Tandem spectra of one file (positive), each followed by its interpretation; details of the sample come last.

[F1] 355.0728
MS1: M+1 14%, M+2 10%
strong (>30%): 113.0344 [C4H5N2O2+] 131.0463 [C4H7N2O3+] 177.0317 177.0368 235.0190
medium (5-30%): 100.0222 [C4H6NS+] 116.0179 117.0176 [C4H5O4+] 122.0707 [C6H8N3+] 122.0931 [C3H12N3O2+] 130.0506 [C5H8NO3+] 130.0863 [C6H12NO2+] 131.9957 132.9980 144.0102 150.9823 160.0771 161.0787 162.0226 [C5H8NO3S+ (loss of C5H11N3O3S)] 164.2060 168.0032 182.0250 185.0952 235.0129 [C5H7N4O5S+ (loss of C5H12OS)] 235.0245 284.0007 [C6H10N3O6S2+ (loss of C4H9N)] 295.1114 355.0777 [C10H19N4O6S2+ precursor]
Which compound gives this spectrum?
[M+H]+ of C10H18N4O6S2; probably Cys-Gly disulfide, NC(CSSCC(N)C(=O)NCC(=O)O)C(=O)NCC(=O)O or a near isomer. Retention 106 s. Energy setting: 15.
Ranked candidates for C10H18N4O6S2 [M+H]+: Cys-Gly disulfide, NC(CSSCC(N)C(=O)NCC(=O)O)C(=O)NCC(=O)O: 0.70 | something else: 0.30

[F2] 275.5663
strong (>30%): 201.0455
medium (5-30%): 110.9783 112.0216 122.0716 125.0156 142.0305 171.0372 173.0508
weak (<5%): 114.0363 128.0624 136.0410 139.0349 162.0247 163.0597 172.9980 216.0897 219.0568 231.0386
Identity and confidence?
Likely multiply charged ion. This ion alone may not settle the call. Retention 111 s. Energy setting: 15.

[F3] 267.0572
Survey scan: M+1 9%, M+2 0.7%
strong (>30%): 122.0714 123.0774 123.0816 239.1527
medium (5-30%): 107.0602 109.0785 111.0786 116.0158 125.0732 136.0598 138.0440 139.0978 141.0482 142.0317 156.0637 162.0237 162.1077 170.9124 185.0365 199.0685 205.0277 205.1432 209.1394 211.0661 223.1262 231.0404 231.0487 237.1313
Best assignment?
Small ions: 107.0602 C6H7N2+. No confident formula. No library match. Retention 115 s. Energy setting: 15.

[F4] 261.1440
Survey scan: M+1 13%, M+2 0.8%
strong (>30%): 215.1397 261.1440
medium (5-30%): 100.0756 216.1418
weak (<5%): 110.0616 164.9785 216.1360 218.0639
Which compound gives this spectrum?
Losses from the precursor: CH2O2 to 215.1397. Formula candidates: C11H21N2O5+ 0.58. Top candidate: [M+H]+ of C11H20N2O5. If C11H21N2O5+: main product ions: 215.1397 C10H19N2O3+, 100.0756 C5H10NO+. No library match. Retention 115 s. Energy setting: 15.

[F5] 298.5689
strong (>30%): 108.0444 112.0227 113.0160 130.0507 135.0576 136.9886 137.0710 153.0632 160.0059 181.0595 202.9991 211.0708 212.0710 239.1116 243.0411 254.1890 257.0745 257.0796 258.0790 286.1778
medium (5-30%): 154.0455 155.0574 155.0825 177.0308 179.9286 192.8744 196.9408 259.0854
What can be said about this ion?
Likely multiply charged ion. This ion alone may not settle the call. Retention 129 s. Energy setting: 15.

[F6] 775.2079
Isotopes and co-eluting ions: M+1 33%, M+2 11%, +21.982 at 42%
strong (>30%): 130.0492 [C5H8NO3+] 136.0393 [C7H6NO2+] 177.0324 231.0391 231.0457 238.0694 256.0831 288.0635 355.0716 421.0840 484.1158 550.1265 757.1938 775.2173 [C26H43N6O17S2+ precursor]
medium (5-30%): 131.0438 131.0482 [C7H5N3+•] 142.0313 [C4H6N4S+•] 164.0703 [C9H10NO2+] 194.0818 [C10H12NO3+] 211.0191 232.0486 235.0205 243.0429 274.0945 409.0775 551.1299 552.1206 775.1995
Identity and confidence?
Ion formula probably C26H43N6O17S2+. Retention 132 s. Energy setting: 15.
Ranked candidates for C26H42N6O17S2 [M+H]+: NC(CCC(=O)NC(CSSCC(NC(=O)CCC(NCC(=O)C(O)C(O)C(O)CO)C(=O)O)C(=O)NCC(=O)O)C(=O)NCC(=O)O)C(=O)O (in silico): 0.17 | something else: 0.83

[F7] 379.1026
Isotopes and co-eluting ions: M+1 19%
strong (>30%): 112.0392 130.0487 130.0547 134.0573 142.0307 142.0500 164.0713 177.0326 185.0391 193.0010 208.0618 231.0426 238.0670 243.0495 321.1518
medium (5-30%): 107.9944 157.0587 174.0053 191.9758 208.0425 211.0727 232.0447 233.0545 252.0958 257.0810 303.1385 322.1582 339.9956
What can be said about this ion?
Likely multiply charged ion. This ion alone may not settle the call. Retention 132 s. Energy setting: 15.

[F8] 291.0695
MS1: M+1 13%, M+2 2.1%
strong (>30%): 159.0277 [C5H4N4NaO+ (loss of C5H8O4)] 230.1380 258.1336
medium (5-30%): 110.0738 112.0385 126.0553 [C6H8NO2+ (loss of C4H4N3NaO3)] 133.0700 136.0640 143.0597 [C9H7N2+ (loss of CH5N2NaO5)] 147.0465 148.0778 161.0706 [C9H9N2O+ (loss of CH3N2NaO4)] 163.0945 164.1085 172.8597 172.8657 174.0735 184.0468 190.9506 191.1227 195.0830 210.8803 212.1262 228.8654 276.1399 291.0685 [C10H12N4NaO5+ precursor]
weak (<5%): 119.0380 120.8828
What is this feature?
[M+Na]+ of C10H12N4O5, probably Inosine, O=c1nc[nH]c2c1ncn2C1OC(CO)C(O)C1O. Likely class: Purine nucleosides. A better scan would help confirm this. Retention 142 s. Energy setting: 15.
Ranked candidates for C10H12N4O5 [M+Na]+: Inosine, O=c1nc[nH]c2c1ncn2C1OC(CO)C(O)C1O: 0.71 | something else: 0.29

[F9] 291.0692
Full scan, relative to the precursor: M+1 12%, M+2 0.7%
strong (>30%): 159.0275 [C5H4N4NaO+ (loss of C5H8O4)]
medium (5-30%): 160.0317
What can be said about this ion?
Ion formula probably C10H12N4NaO5+. A better scan would help confirm this. Retention 155 s. Energy setting: 15.
Ranked candidates for C10H12N4O5 [M+Na]+: Inosine, O=c1nc[nH]c2c1ncn2C1OC(CO)C(O)C1O: 0.28 | O=c1ncn(C2OC(CO)C(O)C2O)c2nc[nH]c12: 0.03 | something else: 0.69

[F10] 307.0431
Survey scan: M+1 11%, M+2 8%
strong (>30%): 174.0387 [C4H6N4O4+•] 174.9932
medium (5-30%): 130.0484 151.0166 [C6H8KO2+ (loss of C4H4N4O3)] 162.0242 175.0311 175.0373 177.0315 [C8H10KO2+ (loss of C2H2N4O3)] 185.0359 [C8H8KN3+•] 185.0413 231.0431 307.0421 [C10H12KN4O5+ precursor]
weak (<5%): 110.9784 116.0730 119.0493 128.0706 131.9892 167.0900 171.9887 179.0462 181.0612 190.0017 [C6H5KN3O2+ (loss of C4H7NO3)] 193.0073 195.9914 206.8270 211.0792 242.1258 254.8561
Which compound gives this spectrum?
[M+K]+ of C10H12N4O5; best candidate, uncertain: Inosine, O=c1nc[nH]c2c1ncn2C1OC(CO)C(O)C1O. This ion alone may not settle the call. Retention 173 s. Energy setting: 15.

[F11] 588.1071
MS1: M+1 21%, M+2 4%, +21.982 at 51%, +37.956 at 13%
strong (>30%): 136.0624 [C5H6N5+]
medium (5-30%): 137.0656 185.0998 232.0866 348.0649 428.0282 428.0387 524.0516
weak (<5%): 232.0800 365.1049 373.2081 423.0769 437.1156 444.0940
Which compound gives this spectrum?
Ion formula probably C17H28N5O14P2+. Likely class: Purine nucleotides. Retention 182 s. Energy setting: 15.
Ranked candidates for C17H27N5O14P2 [M+H]+: Nc1ncnc2c1ncn2C1OC(COP(=O)(O)CP(=O)(O)OC2OC(CO)C(O)C(O)C2O)C(O)C1O: 0.39 | Nc1ncnc2c1ncn2C1OC(COP(=O)(O)OP(=O)(O)OC2CC(CO)C(O)C(O)C2O)C(O)C1O: 0.18 | CCOC1OC(COP(=O)(O)OP(=O)(O)OCC2OC(n3cnc4c(N)ncnc43)C(O)C2O)C(O)C1O: 0.15 | something else: 0.28

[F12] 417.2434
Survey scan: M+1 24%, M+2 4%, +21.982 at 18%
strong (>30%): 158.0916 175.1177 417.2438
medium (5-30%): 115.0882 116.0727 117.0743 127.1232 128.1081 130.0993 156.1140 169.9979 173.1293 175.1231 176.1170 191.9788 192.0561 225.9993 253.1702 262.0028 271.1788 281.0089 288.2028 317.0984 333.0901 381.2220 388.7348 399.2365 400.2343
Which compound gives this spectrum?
The ion is C17H33N6O6+. A better scan would help confirm this. Retention 186 s. Energy setting: 15.

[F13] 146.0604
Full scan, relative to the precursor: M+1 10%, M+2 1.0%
strong (>30%): 117.0582 [C8H7N+•] 118.0656 [C8H8N+ (loss of CO)]
medium (5-30%): 101.8650 103.9535 104.0552 106.9060 115.8566 116.0484 118.1453 119.0708 127.0536 128.8362 132.0848 134.0383 137.9945 144.0708
Identity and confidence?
Ion formula probably C9H8NO+. Retention 206 s. Energy setting: 15.

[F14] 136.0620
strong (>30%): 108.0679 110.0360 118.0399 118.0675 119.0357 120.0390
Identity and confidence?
The ion is C5H6N5+. A better scan would help confirm this. Much of the strong signal is not assigned to this ion. Retention 228 s. Energy setting: 15.

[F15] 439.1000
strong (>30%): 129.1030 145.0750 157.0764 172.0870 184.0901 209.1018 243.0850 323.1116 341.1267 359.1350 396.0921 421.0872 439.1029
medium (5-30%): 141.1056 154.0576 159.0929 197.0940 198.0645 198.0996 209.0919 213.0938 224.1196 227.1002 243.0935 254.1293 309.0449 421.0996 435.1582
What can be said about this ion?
Ion formula probably C17H20N4O8P+. The spectrum may be mixed. Retention 233 s. Energy setting: 15.

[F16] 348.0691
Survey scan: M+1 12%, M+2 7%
strong (>30%): 136.0621 [C5H6N5+]
medium (5-30%): 119.0353 [C5H3N4+] 137.0638
weak (<5%): 110.0717 129.1034
Annotation?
[M+H]+ of C10H14N5O7P; probably adenosine 5'-monophosphate, Nc1ncnc2c1ncn2C1OC(COP(=O)(O)O)C(O)C1O or a near isomer. Retention 245 s. Energy setting: 15.
Ranked candidates for C10H14N5O7P [M+H]+: adenosine 5'-monophosphate, Nc1ncnc2c1ncn2C1OC(COP(=O)(O)O)C(O)C1O: 0.28 | 3'-AMP, Nc1ncnc2c1ncn2C1OC(CO)C(OP(=O)(O)O)C1O: 0.05 | 2'-Adenylic acid, Nc1ncnc2c1ncn2C1OC(CO)C(O)C1OP(=O)(O)O: 0.04 | something else: 0.63

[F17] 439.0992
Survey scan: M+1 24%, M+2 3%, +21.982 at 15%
strong (>30%): 198.0648 [C4H13N3O4P+] 243.0867 341.1256 [C17H17N4O4+ (loss of H3PO4)] 359.1317 396.0941 [C16H19N3O7P+ (loss of HNCO)] 439.0997 [C17H20N4O8P+ precursor]
medium (5-30%): 136.0629 157.0757 [C10H9N2+] 171.0922 [C11H11N2+] 172.0862 173.0904 184.0902 197.0953 209.1069 [C14H13N2+] 210.1001 214.0927 224.1158 224.1217 244.0891 252.1116 [C12H16N2O4+•] 323.1167 [C15H20N2O4P+ (loss of C2N2O4)] 334.0959 [C15H17N3O4P+ (loss of C2H3NO4)] 341.1178 379.0676 [C16H16N2O7P+ (loss of CH4N2O)] 397.0977 421.0903 [C17H18N4O7P+ (loss of H2O)] 422.0885 422.0949
What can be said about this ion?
Likely formula C17H19N4O8P ([M+H]+, ion C17H20N4O8P+). Likely class: Pteridines and derivatives. Retention 249 s. Energy setting: 15.
Ranked candidates for C17H19N4O8P [M+H]+: Cc1cc2nc3c(O)nc(=O)nc-3n(CC(O)C(O)C3COP(=O)(O)O3)c2cc1C: 0.13 | Cc1cc2nc3c(=O)[nH]c(=O)nc-3n(CC(O)C3OP(=O)(O)OCC3O)c2cc1C (in silico): 0.07 | something else: 0.80

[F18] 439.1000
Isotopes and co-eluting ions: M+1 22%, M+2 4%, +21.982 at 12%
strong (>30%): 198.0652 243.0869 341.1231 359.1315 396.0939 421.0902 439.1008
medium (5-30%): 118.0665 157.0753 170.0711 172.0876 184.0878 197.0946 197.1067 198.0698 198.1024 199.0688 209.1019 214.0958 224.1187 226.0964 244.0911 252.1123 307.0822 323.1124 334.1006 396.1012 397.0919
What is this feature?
Likely formula C17H19N4O8P ([M+H]+, ion C17H20N4O8P+). Retention 269 s. Energy setting: 15.

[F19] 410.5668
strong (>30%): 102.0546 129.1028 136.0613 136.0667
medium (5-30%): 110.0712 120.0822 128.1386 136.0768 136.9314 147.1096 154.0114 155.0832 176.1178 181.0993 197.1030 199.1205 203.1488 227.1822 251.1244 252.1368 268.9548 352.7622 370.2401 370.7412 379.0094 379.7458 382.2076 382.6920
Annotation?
Small ions: 136.0768 C8H10NO+, 129.1028 C6H13N2O+, 110.0712 C5H8N3+, 102.0546 C4H8NO2+. No confident formula. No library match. The spectrum may be mixed. Retention 304 s. Energy setting: 15.

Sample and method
Acquired on: Waters SYNAPT G2-S
